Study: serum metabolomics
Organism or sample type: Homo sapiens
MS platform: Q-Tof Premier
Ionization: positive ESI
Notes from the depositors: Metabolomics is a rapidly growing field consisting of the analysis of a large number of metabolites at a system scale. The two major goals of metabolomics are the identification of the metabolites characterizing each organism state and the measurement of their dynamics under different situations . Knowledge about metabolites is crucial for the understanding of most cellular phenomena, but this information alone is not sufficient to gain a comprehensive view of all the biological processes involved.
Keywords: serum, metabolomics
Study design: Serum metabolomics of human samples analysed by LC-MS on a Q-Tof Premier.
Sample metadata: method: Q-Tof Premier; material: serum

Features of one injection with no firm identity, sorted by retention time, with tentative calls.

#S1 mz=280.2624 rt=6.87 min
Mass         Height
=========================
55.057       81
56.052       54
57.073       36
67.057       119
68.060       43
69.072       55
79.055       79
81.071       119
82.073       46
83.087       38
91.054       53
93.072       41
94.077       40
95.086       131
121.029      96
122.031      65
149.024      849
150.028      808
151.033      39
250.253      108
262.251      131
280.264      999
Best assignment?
Ion formula probably C18H34NO+. This scan alone may not settle the call. Much of the strong signal is not assigned to this ion.

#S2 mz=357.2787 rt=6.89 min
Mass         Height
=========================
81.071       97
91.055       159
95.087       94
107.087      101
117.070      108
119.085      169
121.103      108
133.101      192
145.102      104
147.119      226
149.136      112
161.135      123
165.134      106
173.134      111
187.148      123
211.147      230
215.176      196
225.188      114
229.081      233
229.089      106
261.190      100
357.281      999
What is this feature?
Ion formula C24H37O2+; adduct and structure open.

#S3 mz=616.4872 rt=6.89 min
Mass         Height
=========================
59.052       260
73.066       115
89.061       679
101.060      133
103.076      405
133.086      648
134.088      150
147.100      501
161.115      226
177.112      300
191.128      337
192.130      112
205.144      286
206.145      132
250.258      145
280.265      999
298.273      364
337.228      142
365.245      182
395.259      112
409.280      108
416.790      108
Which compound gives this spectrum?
Fragments with one fitting formula: 89.061 C4H9O2+. No formula scored well. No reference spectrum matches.
